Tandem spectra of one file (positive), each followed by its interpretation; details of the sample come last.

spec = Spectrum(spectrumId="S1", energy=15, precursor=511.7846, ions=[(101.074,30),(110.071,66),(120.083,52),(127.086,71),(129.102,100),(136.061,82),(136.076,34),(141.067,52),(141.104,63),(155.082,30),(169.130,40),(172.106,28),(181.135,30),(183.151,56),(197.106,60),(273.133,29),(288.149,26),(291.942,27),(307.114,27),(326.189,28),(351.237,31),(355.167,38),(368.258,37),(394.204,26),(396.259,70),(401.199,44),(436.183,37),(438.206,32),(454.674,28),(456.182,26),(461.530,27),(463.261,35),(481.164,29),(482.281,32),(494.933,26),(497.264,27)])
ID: Fragments with one fitting formula: 141.067 C6H9N2O2+, 136.076 C8H10NO+, 110.071 C5H8N3+. Often a marker: 136.076 (tyrosine immonium), 110.071 (histidine immonium); isomers are possible. No confident formula. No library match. The spectrum may be mixed. Retention 318 s.

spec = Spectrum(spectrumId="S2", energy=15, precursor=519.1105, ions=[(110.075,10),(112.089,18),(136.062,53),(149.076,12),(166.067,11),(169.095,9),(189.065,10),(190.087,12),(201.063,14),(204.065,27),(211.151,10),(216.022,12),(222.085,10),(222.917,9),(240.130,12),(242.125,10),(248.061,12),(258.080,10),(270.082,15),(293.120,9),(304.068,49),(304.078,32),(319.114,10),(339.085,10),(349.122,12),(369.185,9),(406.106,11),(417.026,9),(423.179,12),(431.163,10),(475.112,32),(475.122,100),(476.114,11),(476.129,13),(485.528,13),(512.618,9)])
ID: Probably not a sample metabolite as such: iron adduct ion, FeC18H29N3O11+. This scan alone may not settle the call. The spectrum may be mixed. Retention 323 s.

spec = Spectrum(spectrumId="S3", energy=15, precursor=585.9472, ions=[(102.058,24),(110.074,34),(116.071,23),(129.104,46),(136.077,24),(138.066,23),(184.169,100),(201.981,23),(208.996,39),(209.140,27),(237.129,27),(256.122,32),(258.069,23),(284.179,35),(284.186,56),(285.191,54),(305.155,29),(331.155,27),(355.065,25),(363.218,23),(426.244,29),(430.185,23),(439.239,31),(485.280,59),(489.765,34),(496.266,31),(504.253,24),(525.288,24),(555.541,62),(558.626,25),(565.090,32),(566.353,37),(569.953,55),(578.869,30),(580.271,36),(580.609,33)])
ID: Fragments with one fitting formula: 138.066 C6H8N3O+, 116.071 C5H10NO2+. No confident formula. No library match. The spectrum may be mixed. Retention 348 s.

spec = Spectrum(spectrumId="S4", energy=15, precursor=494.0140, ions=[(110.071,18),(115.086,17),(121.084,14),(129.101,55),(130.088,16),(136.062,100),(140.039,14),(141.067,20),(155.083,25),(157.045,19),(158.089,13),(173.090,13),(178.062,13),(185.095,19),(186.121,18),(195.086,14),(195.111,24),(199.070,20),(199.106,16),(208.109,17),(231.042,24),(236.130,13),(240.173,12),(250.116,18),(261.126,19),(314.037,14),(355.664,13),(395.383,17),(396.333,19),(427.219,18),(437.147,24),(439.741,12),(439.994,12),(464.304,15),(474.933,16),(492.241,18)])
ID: Fragments with one fitting formula: 141.067 C6H9N2O2+, 136.062 C5H6N5+, 115.086 C5H11N2O+, 110.071 C5H8N3+. Often a marker: 136.062 (protonated adenine), 110.071 (histidine immonium); isomers are possible. No confident formula. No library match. The spectrum may be mixed. Retention 350 s.

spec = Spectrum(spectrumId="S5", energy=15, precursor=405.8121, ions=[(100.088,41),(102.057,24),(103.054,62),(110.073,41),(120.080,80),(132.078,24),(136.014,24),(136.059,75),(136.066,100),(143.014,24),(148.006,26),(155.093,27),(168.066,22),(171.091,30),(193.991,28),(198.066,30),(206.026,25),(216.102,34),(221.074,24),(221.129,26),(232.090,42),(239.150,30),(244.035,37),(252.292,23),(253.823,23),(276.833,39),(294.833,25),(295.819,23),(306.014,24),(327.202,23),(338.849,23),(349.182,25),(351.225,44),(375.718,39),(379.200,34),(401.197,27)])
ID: Fragments with one fitting formula: 103.054 C8H7+. No confident formula. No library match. The spectrum may be mixed. Retention 361 s.

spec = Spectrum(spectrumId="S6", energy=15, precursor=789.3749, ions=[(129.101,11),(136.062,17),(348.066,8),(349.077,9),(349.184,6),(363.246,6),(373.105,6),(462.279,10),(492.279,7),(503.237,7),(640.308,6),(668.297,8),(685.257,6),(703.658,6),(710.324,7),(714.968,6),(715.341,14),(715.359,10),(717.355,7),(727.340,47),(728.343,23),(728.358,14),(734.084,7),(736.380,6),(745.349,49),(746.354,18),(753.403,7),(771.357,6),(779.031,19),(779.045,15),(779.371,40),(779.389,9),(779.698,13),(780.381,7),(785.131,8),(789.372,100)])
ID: Fragments with one fitting formula: 136.062 C5H6N5+. Often a marker: 136.062 (protonated adenine); isomers are possible. No confident formula. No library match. The spectrum may be mixed. Retention 387 s.

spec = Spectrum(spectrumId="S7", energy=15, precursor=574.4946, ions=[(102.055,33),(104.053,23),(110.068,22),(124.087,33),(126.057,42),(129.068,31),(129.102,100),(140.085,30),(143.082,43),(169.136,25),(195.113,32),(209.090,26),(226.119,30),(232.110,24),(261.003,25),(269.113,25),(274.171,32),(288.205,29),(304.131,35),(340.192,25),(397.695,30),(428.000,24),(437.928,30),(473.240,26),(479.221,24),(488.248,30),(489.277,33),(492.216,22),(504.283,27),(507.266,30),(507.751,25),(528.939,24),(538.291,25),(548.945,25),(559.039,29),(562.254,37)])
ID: Fragments with one fitting formula: 143.082 C6H11N2O2+, 129.102 C6H13N2O+, 102.055 C4H8NO2+. No confident formula. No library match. The spectrum may be mixed. Retention 446 s.

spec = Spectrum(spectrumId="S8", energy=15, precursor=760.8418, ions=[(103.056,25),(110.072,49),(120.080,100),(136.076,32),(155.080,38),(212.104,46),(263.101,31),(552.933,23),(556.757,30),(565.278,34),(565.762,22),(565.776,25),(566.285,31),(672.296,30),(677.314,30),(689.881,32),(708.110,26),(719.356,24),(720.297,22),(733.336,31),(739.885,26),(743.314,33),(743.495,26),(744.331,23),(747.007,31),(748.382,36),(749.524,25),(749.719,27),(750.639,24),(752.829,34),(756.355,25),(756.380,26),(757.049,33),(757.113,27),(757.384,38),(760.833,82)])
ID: Fragments with one fitting formula: 136.076 C8H10NO+, 120.080 C8H10N+. Often a marker: 136.076 (tyrosine immonium), 120.080 (phenylalanine immonium); isomers are possible. No confident formula. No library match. The spectrum may be mixed. Retention 564 s.

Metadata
MS platform: Waters SYNAPT G2-S
